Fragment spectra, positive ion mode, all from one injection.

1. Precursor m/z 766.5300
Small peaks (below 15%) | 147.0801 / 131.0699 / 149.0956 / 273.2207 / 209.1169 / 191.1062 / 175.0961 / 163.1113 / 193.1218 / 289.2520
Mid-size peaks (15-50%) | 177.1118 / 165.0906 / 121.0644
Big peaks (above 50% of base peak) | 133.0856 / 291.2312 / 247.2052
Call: [M+NH4]+ of C39H72O13; a weak lead is CCCCCCCCCc1ccc(OCCOCCOCCOCCOCCOCCOCCOCCOCCOCCOCCOCCO)cc1 or something close to it. Likely class: Phenol ethers. Eluted at 394 s.
Structure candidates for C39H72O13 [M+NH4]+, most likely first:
  CCCCCCCCCc1ccc(OCCOCCOCCOCCOCCOCCOCCOCCOCCOCCOCCOCCO)cc1, p=36%
  CCC(C)CCC(CC)c1ccc(OCCOCCOCCOCCOCCOCCOCCOCCOCCOCCOCCOCCO)cc1, p=4%
  CCCCCCC(C)(C)c1ccc(OCCOCCOCCOCCOCCOCCOCCOCCOCCOCCOCCOCCO)cc1, p=3%
  not listed, p=57%
Fragment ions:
  m/z 121.0644 C8H9O+
  m/z 131.0699 C6H11O3+
  m/z 133.0856 C6H13O3+
  m/z 147.0801 C10H11O+
  m/z 149.0956 C10H13O+
  m/z 163.1113 C11H15O+
  m/z 165.0906 C10H13O2+
  m/z 175.0961 C8H15O4+
  m/z 177.1118 C8H17O4+
  m/z 191.1062 C12H15O2+
  m/z 193.1218 C12H17O2+
  m/z 209.1169 C12H17O3+
  m/z 247.2052 C17H27O+
  m/z 273.2207 C19H29O+
  m/z 289.2520 C20H33O+
  m/z 291.2312 C19H31O2+

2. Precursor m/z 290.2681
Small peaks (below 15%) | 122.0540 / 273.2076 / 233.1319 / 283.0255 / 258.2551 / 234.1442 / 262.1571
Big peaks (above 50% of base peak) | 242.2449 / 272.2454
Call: Tentative composition C16H36NO3+. A better scan would help confirm this. Much of the strong signal is not assigned to this ion. Eluted at 394 s.

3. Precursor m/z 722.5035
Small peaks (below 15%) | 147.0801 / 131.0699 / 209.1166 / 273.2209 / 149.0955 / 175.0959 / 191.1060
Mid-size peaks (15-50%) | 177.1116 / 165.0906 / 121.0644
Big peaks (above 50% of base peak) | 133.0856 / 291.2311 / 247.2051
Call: [M+NH4]+ of C37H68O12; a weak lead is CCCCCCCCCc1ccc(OCCOCCOCCOCCOCCOCCOCCOCCOCCOCCOCCO)cc1 or something close to it. Likely class: Phenol ethers. Eluted at 397 s.
Structure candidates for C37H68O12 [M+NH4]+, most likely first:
  CCCCCCCCCc1ccc(OCCOCCOCCOCCOCCOCCOCCOCCOCCOCCOCCO)cc1, p=39%
  CCCCCCC(C)(C)c1ccc(OCCOCCOCCOCCOCCOCCOCCOCCOCCOCCOCCO)cc1, p=5%
  CCC(C)CCC(CC)c1ccc(OCCOCCOCCOCCOCCOCCOCCOCCOCCOCCOCCO)cc1, p=5%
  CCCCCC(C)(CC)c1ccc(OCCOCCOCCOCCOCCOCCOCCOCCOCCOCCOCCO)cc1, p=4%
  not listed, p=47%
Fragment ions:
  m/z 121.0644 C8H9O+
  m/z 131.0699 C6H11O3+
  m/z 133.0856 C6H13O3+
  m/z 147.0801 C10H11O+
  m/z 149.0955 C10H13O+
  m/z 165.0906 C10H13O2+
  m/z 175.0959 C8H15O4+
  m/z 177.1116 C8H17O4+
  m/z 191.1060 C12H15O2+
  m/z 209.1166 C12H17O3+
  m/z 247.2051 C17H27O+
  m/z 273.2209 C19H29O+
  m/z 291.2311 C19H31O2+

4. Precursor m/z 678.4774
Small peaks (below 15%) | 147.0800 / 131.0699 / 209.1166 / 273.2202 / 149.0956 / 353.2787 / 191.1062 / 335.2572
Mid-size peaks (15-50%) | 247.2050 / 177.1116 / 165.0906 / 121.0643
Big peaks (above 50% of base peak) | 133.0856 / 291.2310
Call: [M+NH4]+ of C35H64O11; a weak lead is CCCCCCCCCc1ccc(OCCOCCOCCOCCOCCOCCOCCOCCOCCOCCO)cc1 or something close to it. Likely class: Phenol ethers. Eluted at 399 s.
Structure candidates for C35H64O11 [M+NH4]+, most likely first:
  CCCCCCCCCc1ccc(OCCOCCOCCOCCOCCOCCOCCOCCOCCOCCO)cc1, p=34%
  CC(C)CC(C)CC(C)c1ccc(OCCOCCOCCOCCOCCOCCOCCOCCOCCOCCO)cc1, p=6%
  CCC(C)CCC(CC)c1ccc(OCCOCCOCCOCCOCCOCCOCCOCCOCCOCCO)cc1, p=6%
  CCCCCCC(C)(C)c1ccc(OCCOCCOCCOCCOCCOCCOCCOCCOCCOCCO)cc1, p=4%
  CC(C)CCCCCCc1ccc(OCCOCCOCCOCCOCCOCCOCCOCCOCCOCCO)cc1, p=3%
  not listed, p=47%
Fragment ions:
  m/z 121.0643 C8H9O+
  m/z 131.0699 C6H11O3+
  m/z 133.0856 C6H13O3+
  m/z 147.0800 C10H11O+
  m/z 149.0956 C10H13O+
  m/z 165.0906 C10H13O2+
  m/z 177.1116 C8H17O4+
  m/z 191.1062 C12H15O2+
  m/z 209.1166 C12H17O3+
  m/z 247.2050 C17H27O+
  m/z 273.2202 C19H29O+
  m/z 291.2310 C19H31O2+
  m/z 335.2572 C21H35O3+

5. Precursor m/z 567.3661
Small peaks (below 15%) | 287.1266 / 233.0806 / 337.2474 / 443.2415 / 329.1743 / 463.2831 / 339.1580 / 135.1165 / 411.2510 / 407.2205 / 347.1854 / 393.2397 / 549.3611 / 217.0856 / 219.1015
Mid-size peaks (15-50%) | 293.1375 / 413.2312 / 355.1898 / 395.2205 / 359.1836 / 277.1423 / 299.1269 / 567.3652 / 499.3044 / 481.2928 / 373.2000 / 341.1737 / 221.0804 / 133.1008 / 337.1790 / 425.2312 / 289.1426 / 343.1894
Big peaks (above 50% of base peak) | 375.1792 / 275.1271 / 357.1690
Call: Ion C35H51O6+, likely [M+H]+ of C35H50O6; structure open. Eluted at 400 s.
Fragment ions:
  m/z 133.1008 C10H13+
  m/z 135.1165 C10H15+
  m/z 217.0856 C13H13O3+
  m/z 219.1015 C13H15O3+
  m/z 221.0804 C12H13O4+
  m/z 233.0806 C13H13O4+
  m/z 275.1271 C16H19O4+
  m/z 277.1423 C16H21O4+
  m/z 287.1266 C17H19O4+
  m/z 289.1426 C17H21O4+
  m/z 293.1375 C16H21O5+
  m/z 299.1269 C18H19O4+
  m/z 329.1743 C20H25O4+
  m/z 337.1790 C22H25O3+
  m/z 339.1580 C21H23O4+
  m/z 341.1737 C21H25O4+
  m/z 343.1894 C21H27O4+
  m/z 347.1854 C20H27O5+
  m/z 355.1898 C22H27O4+
  m/z 357.1690 C21H25O5+
  m/z 359.1836 C21H27O5+
  m/z 373.2000 C22H29O5+ loss of C13H22O
  m/z 375.1792 C21H27O6+ loss of C14H24
  m/z 395.2205 C25H31O4+ loss of C10H20O2
  m/z 407.2205 C26H31O4+ loss of C9H20O2
  m/z 411.2510 C26H35O4+ loss of C9H16O2
  m/z 413.2312 C25H33O5+ loss of C10H18O
  m/z 425.2312 C26H33O5+ loss of C9H18O
  m/z 443.2415 C26H35O6+ loss of C9H16
  m/z 463.2831 C30H39O4+ loss of C5H12O2
  m/z 481.2928 C30H41O5+ loss of C5H10O
  m/z 499.3044 C30H43O6+ loss of C5H8
  m/z 567.3652 C35H51O6+ precursor

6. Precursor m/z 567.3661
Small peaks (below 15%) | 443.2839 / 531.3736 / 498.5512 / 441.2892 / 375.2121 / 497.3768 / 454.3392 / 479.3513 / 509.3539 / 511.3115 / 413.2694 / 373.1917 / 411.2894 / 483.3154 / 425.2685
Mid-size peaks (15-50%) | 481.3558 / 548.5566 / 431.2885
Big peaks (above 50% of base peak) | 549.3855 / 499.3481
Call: The ion is C35H51O6+. A better scan would help confirm this. Much of the strong signal is not assigned to this ion. Eluted at 400 s.

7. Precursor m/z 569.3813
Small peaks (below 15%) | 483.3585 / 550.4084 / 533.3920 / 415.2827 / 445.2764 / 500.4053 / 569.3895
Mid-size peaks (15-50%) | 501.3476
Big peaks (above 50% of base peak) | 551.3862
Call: The ion is C35H53O6+. A better scan would help confirm this. Much of the strong signal is not assigned to this ion. Eluted at 401 s.

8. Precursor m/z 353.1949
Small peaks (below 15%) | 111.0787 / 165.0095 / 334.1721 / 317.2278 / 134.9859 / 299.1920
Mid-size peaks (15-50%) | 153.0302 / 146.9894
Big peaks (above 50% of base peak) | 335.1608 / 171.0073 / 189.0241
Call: The ion is C19H29O6+. A better scan would help confirm this. Much of the strong signal is not assigned to this ion. Eluted at 402 s.

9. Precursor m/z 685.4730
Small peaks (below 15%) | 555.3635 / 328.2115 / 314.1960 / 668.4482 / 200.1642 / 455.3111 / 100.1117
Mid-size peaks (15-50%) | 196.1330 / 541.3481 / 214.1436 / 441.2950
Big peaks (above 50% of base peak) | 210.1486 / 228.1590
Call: Ion C35H65N4O9+, likely [M+NH4]+ of C35H61N3O9; structure open. Likely class: Peptidomimetics. Eluted at 402 s.
Structure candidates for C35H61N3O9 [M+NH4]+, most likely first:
  Enniatin A1, CCC(C)C1C(=O)OC(C(C)C)C(=O)N(C)C(C(C)CC)C(=O)OC(C(C)C)C(=O)N(C)C(C(C)C)C(=O)OC(C(C)C)C(=O)N1C, p=10%
  CCC(C)C1C(=O)OC(C(C)C)C(=O)N(C)C(CC(C)C)C(=O)OC(C(C)C)C(=O)N(C)C(C(C)C)C(=O)OC(C(C)C)C(=O)N1C, p=3%
  not listed, p=87%
Fragment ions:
  m/z 100.1117 C6H14N+
  m/z 196.1330 C11H18NO2+
  m/z 200.1642 C11H22NO2+
  m/z 210.1486 C12H20NO2+
  m/z 214.1436 C11H20NO3+
  m/z 228.1590 C12H22NO3+
  m/z 314.1960 C16H28NO5+
  m/z 328.2115 C17H30NO5+
  m/z 441.2950 C23H41N2O6+
  m/z 455.3111 C24H43N2O6+
  m/z 541.3481 C28H49N2O8+ loss of C7H16N2O
  m/z 555.3635 C29H51N2O8+ loss of C6H14N2O
  m/z 668.4482 C35H62N3O9+ loss of NH3

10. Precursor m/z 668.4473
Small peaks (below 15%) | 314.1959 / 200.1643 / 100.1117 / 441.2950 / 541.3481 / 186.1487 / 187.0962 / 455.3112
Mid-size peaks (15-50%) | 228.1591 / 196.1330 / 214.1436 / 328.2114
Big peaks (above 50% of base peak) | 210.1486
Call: [M+H]+ of C35H61N3O9; a weak lead is CCC(C)C1C(=O)OC(C(C)C)C(=O)N(C)C(CC(C)C)C(=O)OC(C(C)C)C(=O)N(C)C(C(C)C)C(=O)OC(C(C)C)C(=O)N1C or something close to it. Likely class: Peptidomimetics. Eluted at 403 s.
Structure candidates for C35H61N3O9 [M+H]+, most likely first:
  Enniatin A1, CCC(C)C1C(=O)OC(C(C)C)C(=O)N(C)C(C(C)CC)C(=O)OC(C(C)C)C(=O)N(C)C(C(C)C)C(=O)OC(C(C)C)C(=O)N1C, p=30%
  CCC(C)C1C(=O)OC(C(C)C)C(=O)N(C)C(CC(C)C)C(=O)OC(C(C)C)C(=O)N(C)C(C(C)C)C(=O)OC(C(C)C)C(=O)N1C, p=7%
  Enniatin E, CCC(C)C1C(=O)OC(C(C)C)C(=O)N(C)C(C(C)C)C(=O)OC(C(C)C)C(=O)N(C)C(CC(C)C)C(=O)OC(C(C)C)C(=O)N1C, p=4%
  CCC(C)C1C(=O)OC(C(C)C)C(=O)N(C)C(C(C)C)C(=O)OC(C(C)C)C(=O)N(C)C(C(C)C)C(=O)OC(CC(C)C)C(=O)N1C, p=3%
  not listed, p=56%
Fragment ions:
  m/z 100.1117 C6H14N+
  m/z 186.1487 C10H20NO2+
  m/z 187.0962 C9H15O4+
  m/z 196.1330 C11H18NO2+
  m/z 200.1643 C11H22NO2+
  m/z 210.1486 C12H20NO2+
  m/z 214.1436 C11H20NO3+
  m/z 228.1591 C12H22NO3+
  m/z 314.1959 C16H28NO5+
  m/z 328.2114 C17H30NO5+
  m/z 441.2950 C23H41N2O6+
  m/z 455.3112 C24H43N2O6+
  m/z 541.3481 C28H49N2O8+ loss of C7H13NO

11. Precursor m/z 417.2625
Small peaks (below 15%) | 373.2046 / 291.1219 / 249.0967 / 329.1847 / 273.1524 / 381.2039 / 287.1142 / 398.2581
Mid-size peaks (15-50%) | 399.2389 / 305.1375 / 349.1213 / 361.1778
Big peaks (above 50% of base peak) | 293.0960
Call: The ion is C25H37O5+. A better scan would help confirm this. Much of the strong signal is not assigned to this ion. Eluted at 405 s.

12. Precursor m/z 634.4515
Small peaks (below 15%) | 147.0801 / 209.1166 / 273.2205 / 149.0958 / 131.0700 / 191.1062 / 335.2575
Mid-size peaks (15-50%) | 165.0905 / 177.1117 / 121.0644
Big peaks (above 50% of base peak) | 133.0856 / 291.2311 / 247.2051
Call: Tentatively Nonoxynol-9, CCCCCCCCCc1ccc(OCCOCCOCCOCCOCCOCCOCCOCCOCCO)cc1 (C33H60O10, [M+NH4]+). Likely class: Phenol ethers. Eluted at 406 s.
Structure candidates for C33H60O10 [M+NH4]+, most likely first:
  Nonoxynol-9, CCCCCCCCCc1ccc(OCCOCCOCCOCCOCCOCCOCCOCCOCCO)cc1, p=52%
  CCC(C)CCC(CC)c1ccc(OCCOCCOCCOCCOCCOCCOCCOCCOCCO)cc1, p=7%
  CCC(C)CC(C)(CC)c1ccc(OCCOCCOCCOCCOCCOCCOCCOCCOCCO)cc1, p=6%
  CCCCCCC(C)(C)c1ccc(OCCOCCOCCOCCOCCOCCOCCOCCOCCO)cc1, p=5%
  not listed, p=30%
Fragment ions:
  m/z 121.0644 C8H9O+
  m/z 131.0700 C6H11O3+
  m/z 133.0856 C6H13O3+
  m/z 147.0801 C10H11O+
  m/z 149.0958 C10H13O+
  m/z 165.0905 C10H13O2+
  m/z 177.1117 C8H17O4+
  m/z 191.1062 C12H15O2+
  m/z 209.1166 C12H17O3+
  m/z 247.2051 C17H27O+
  m/z 273.2205 C19H29O+
  m/z 291.2311 C19H31O2+
  m/z 335.2575 C21H35O3+

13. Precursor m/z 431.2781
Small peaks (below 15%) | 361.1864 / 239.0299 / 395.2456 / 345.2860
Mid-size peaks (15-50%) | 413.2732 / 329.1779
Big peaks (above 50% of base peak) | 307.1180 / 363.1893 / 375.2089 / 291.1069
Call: The ion is C26H39O5+. A better scan would help confirm this. Much of the strong signal is not assigned to this ion. Eluted at 406 s.

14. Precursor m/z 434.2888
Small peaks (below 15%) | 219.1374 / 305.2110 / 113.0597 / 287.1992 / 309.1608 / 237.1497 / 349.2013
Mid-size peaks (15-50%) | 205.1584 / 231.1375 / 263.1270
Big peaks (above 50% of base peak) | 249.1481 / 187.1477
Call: Tentative composition C25H40NO5+. Eluted at 407 s.
Fragment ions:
  m/z 113.0597 C6H9O2+
  m/z 187.1477 C14H19+
  m/z 205.1584 C14H21O+
  m/z 219.1374 C14H19O2+
  m/z 231.1375 C15H19O2+
  m/z 249.1481 C15H21O3+ loss of C10H19NO2
  m/z 263.1270 C15H19O4+ loss of C10H21NO
  m/z 287.1992 C19H27O2+ loss of C6H13NO3
  m/z 305.2110 C19H29O3+ loss of C6H11NO2
  m/z 349.2013 C20H29O5+ loss of C5H11N

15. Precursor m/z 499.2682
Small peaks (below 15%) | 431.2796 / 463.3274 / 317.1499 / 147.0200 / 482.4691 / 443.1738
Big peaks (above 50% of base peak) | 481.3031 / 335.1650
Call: Tentative composition C29H39O7+. A better scan would help confirm this. Much of the strong signal is not assigned to this ion. Eluted at 408 s.

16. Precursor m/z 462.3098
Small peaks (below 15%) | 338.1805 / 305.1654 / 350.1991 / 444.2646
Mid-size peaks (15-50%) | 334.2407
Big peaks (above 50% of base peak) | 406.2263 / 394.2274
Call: The ion is C29H40N3O2+. A better scan would help confirm this. Much of the strong signal is not assigned to this ion. Eluted at 412 s.

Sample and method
Source given for the study: soil microbial community
Mass spectrometer: LTQ Orbitrap Velos Pro
Preparation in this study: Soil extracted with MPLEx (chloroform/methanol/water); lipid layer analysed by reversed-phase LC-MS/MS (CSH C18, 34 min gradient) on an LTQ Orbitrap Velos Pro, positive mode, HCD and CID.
Time: 180 min after wet-up
Method: LC-MS/MS positive mode, reversed-phase lipidomics
Material: arid grassland soil
Treatment: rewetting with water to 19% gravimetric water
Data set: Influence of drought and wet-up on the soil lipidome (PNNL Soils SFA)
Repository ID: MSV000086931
